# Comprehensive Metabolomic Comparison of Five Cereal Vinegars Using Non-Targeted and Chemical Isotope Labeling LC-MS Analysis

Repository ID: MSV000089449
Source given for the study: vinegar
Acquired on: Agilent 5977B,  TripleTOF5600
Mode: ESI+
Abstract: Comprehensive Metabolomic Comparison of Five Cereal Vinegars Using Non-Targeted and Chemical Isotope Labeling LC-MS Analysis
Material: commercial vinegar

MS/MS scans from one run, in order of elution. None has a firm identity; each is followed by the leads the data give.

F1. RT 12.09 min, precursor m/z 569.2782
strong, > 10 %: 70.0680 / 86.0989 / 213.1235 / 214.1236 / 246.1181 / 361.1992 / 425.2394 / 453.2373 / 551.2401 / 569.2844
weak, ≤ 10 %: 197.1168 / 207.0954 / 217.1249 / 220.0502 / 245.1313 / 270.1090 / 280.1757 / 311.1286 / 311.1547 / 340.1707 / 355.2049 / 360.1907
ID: C29H38N5O7+; most likely C29H37N5O7 as [M+H]+. No structure assigned. What was isolated is the M+1 isotope of that ion.

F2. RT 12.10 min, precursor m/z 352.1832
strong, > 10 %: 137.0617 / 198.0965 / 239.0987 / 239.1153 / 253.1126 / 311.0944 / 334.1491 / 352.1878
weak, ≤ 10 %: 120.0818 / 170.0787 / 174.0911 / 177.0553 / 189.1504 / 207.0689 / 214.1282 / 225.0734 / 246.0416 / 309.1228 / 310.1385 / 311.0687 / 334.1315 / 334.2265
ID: Mass differences fit C3H6 to 310.1385. Small ions: 120.0818 C8H10N+.

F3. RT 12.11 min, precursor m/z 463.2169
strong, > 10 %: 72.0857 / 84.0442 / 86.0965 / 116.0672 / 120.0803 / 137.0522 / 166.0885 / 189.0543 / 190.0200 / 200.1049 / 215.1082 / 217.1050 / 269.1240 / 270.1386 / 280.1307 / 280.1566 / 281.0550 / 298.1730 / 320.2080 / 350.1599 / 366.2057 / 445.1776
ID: Small ions: 120.0803 C8H10N+, 86.0965 C5H12N+, 84.0442 C4H6NO+.

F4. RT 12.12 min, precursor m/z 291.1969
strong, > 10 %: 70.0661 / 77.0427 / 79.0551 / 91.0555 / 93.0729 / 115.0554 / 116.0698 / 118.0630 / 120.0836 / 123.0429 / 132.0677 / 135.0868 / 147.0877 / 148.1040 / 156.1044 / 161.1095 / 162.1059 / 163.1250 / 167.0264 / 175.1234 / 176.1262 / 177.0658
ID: Small ions: 115.0554 C9H7+, 91.0555 C7H7+, 79.0551 C6H7+, 70.0661 C4H8N+.

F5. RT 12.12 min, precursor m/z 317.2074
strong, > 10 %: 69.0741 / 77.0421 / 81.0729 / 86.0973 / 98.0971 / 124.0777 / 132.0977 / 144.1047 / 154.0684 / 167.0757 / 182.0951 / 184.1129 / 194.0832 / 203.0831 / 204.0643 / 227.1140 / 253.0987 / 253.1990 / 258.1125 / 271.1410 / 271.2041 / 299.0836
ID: Mass differences fit CH2O2 to 271.2041. Small ions: 98.0971 C6H12N+, 86.0973 C5H12N+.

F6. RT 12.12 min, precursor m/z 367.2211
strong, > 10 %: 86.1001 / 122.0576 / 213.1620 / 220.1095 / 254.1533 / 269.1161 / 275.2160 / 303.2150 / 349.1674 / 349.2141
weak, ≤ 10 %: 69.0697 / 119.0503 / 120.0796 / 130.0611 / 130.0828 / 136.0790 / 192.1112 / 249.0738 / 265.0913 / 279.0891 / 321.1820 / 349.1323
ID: Candidate ion formulas, none certain: C19H31N2O5+ (score 0.81, explains 49%). The first would be C19H30N2O5 as [M+H]+. If C19H31N2O5+: peaks explained: 349.2141 C19H29N2O4+, 321.1820 C17H25N2O4+, 254.1533 C17H20NO+.

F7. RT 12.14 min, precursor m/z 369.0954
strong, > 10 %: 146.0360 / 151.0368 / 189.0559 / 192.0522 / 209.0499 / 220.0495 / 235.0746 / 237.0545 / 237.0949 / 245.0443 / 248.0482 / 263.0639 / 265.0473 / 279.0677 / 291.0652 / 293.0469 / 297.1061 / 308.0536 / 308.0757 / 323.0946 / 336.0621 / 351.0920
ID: Mass differences fit C5H8O4 to 237.0545. Fragment formulas: 245.0443 C13H9O5+, 237.0545 C15H9O3+. Ion formula C20H17O7+; adduct and structure open.

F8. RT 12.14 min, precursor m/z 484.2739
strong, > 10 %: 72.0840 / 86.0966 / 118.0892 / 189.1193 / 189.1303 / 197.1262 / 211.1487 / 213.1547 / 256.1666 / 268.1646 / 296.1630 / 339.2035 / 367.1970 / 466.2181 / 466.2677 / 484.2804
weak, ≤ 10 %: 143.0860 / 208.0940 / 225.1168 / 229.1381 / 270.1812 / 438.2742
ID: Mass differences fit H2O to 466.2677. Best ion formula, uncertain: C22H38N5O7+. This scan alone may not settle the call.
